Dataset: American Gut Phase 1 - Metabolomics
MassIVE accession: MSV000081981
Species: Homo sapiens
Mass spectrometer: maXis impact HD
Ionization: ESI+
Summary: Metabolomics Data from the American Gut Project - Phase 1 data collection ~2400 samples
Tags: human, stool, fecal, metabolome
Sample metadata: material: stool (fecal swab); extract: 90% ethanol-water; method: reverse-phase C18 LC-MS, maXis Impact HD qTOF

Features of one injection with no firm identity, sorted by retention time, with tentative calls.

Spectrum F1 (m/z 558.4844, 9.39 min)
- above 25% of base peak: 558.484 [precursor], 124.085
- 5-25%: 126.066, 125.087, 87.044 [C4H7O2+], 515.323, 544.502
- below 5%: 264.268 [C18H34N+], 289.989, 556.434, 355.038, 117.089, 81.029, 262.266, 371.227, 537.250, 127.056, 556.558
Best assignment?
Tentatively the lipid Cer 34:2;O2 (C34H65NO3, [M+Na]+). This ion alone may not settle the call.

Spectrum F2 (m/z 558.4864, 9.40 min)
- above 25% of base peak: 558.486 [precursor], 124.085
- 5-25%: 126.065, 98.984, 264.269 [C18H34N+], 262.253 [C18H32N+], 544.501, 125.077, 123.091
- below 5%: 509.892, 233.170, 461.888, 80.946, 163.148 [C12H19+], 556.298, 147.009, 555.356, 109.100 [C8H13+]
Which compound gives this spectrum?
Tentatively the lipid Cer 34:2;O2 (C34H65NO3, [M+Na]+). This ion alone may not settle the call.

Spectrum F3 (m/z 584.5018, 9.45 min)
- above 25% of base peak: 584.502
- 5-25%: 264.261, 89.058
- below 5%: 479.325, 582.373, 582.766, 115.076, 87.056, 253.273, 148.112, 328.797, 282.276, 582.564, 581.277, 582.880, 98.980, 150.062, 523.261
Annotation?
The ion is C36H67NNaO3+. This ion alone may not settle the call.

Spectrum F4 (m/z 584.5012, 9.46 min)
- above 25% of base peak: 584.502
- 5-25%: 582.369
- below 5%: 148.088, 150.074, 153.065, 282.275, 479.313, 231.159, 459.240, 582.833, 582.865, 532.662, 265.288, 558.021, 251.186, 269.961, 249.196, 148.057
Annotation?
The ion is C36H67NNaO3+. This ion alone may not settle the call.

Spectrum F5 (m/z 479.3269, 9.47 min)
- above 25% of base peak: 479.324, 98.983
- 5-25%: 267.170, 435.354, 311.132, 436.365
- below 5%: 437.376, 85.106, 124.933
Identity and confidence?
The ion is C35H43O+. Possibly formed in the source.

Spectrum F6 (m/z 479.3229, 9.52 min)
- above 25% of base peak: 479.323 [precursor], 98.983
- 5-25%: 124.934, 311.137 [C16H20N2NaO3+], 435.361, 267.170
- below 5%: 436.371, 116.992
What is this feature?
Best ion formula, uncertain: C28H44N2NaO3+. This ion alone may not settle the call.

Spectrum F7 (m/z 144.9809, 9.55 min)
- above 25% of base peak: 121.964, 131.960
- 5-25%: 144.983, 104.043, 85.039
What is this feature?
Best ion formula, uncertain: C2H7ClO3P+. This scan alone may not settle the call. Some main peaks are unassigned, so the spectrum may be mixed.

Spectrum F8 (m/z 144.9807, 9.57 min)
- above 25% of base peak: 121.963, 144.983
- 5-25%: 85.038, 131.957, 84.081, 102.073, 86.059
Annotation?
Best ion formula, uncertain: C2H7ClO3P+. This scan alone may not settle the call. Some main peaks are unassigned, so the spectrum may be mixed.

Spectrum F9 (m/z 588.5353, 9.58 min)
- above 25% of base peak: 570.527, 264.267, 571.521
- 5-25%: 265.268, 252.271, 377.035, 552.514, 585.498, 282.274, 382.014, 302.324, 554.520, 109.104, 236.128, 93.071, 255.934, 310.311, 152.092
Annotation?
The ion is C38H70NO3+. This scan alone may not settle the call.

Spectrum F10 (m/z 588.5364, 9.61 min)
- above 25% of base peak: 264.268 [C18H34N+], 570.525 [C38H68NO2+ (H2O lost)], 571.531, 265.270
- 5-25%: 252.270, 282.281, 552.519, 588.541, 572.526, 283.281, 184.204 [C12H26N+]
- below 5%: 571.400, 525.285, 263.898, 189.021, 109.045
Best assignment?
C38H70NO3+; most likely C38H69NO3 as [M+H]+. No structure assigned. This scan alone may not settle the call.

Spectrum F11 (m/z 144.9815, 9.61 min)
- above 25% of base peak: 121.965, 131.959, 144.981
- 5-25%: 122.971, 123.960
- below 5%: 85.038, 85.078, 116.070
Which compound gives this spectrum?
Likely inorganic or metal-containing ion.

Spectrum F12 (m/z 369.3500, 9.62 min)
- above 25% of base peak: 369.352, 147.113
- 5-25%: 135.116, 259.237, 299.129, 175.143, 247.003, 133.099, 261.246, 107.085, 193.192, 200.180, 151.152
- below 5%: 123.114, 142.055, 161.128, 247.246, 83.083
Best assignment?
Best ion formula, uncertain: C27H45+.

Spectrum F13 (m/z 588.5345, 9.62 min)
- above 25% of base peak: 264.266 [C18H34N+], 570.528
- 5-25%: 571.521, 282.278 [C18H36NO+], 265.267, 572.533, 552.518, 570.456, 252.263, 304.266, 308.304, 89.059, 556.656
- below 5%: 189.159, 253.279, 302.309, 573.529
Best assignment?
C38H70NO3+; most likely C38H69NO3 as [M+H]+. No structure assigned. This scan alone may not settle the call.

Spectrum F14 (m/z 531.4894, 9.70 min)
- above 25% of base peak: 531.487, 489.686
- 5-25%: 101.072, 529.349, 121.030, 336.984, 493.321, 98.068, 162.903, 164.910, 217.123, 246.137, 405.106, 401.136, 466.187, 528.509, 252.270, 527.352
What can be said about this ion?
Best ion formula, uncertain: C32H64N2NaO2+. This ion alone may not settle the call.

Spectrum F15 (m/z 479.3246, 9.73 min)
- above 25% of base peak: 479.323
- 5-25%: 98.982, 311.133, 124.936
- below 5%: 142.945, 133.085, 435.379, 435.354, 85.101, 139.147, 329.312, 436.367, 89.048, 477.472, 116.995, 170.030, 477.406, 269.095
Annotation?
Low-mass fragments fit 139.147 C10H19+, 85.101 C6H13+. No confident formula. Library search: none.

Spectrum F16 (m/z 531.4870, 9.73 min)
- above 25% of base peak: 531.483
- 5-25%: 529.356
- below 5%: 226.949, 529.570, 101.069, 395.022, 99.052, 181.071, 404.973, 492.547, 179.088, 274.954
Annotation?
Best ion formula, uncertain: C32H64N2NaO2+. This ion alone may not settle the call.

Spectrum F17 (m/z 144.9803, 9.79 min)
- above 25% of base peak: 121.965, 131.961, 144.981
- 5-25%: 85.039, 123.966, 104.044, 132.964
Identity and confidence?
Best ion formula, uncertain: C2H7ClO3P+. This scan alone may not settle the call. Some main peaks are unassigned, so the spectrum may be mixed.

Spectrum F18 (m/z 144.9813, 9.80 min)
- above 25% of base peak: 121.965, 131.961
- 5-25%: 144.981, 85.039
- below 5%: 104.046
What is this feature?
Likely inorganic or metal-containing ion.

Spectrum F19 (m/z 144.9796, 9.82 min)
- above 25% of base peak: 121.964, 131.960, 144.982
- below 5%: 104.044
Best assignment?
Likely inorganic or metal-containing ion.

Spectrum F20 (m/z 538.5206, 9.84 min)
- above 25% of base peak: 520.509 [C34H66NO2+ (H2O lost)], 264.268 [C18H34N+], 479.325, 101.071, 521.510, 265.271, 282.281
- 5-25%: 536.581, 480.319, 283.288, 502.500 [C34H64NO+ (2 H2O lost)], 522.509, 252.272, 311.131, 254.048, 490.504, 326.982, 206.903
Best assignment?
Probably Cer 34:1;O2, C34H67NO3, as [M+H]+.

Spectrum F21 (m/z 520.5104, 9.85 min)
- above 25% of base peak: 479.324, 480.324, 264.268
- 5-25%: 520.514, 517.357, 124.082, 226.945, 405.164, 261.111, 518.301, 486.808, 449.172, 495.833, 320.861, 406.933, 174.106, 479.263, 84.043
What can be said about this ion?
The ion is C34H66NO2+. This scan alone may not settle the call. Some main peaks are unassigned, so the spectrum may be mixed.

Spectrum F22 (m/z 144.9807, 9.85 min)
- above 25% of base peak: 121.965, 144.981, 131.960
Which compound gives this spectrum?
Likely inorganic or metal-containing ion.

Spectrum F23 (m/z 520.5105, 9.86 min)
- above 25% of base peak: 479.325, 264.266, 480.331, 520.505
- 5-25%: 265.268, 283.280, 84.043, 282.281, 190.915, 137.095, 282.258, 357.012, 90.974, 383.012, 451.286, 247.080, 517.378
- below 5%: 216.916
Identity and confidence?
The ion is C34H66NO2+. This scan alone may not settle the call. Some main peaks are unassigned, so the spectrum may be mixed.

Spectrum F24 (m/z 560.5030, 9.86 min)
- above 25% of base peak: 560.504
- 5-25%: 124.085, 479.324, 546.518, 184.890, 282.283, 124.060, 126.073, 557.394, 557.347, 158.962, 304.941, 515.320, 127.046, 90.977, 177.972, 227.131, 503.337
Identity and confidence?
Best ion formula, uncertain: C36H66NO3+. This scan alone may not settle the call.

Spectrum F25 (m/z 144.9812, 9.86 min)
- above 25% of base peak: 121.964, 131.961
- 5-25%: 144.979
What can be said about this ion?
Likely inorganic or metal-containing ion.
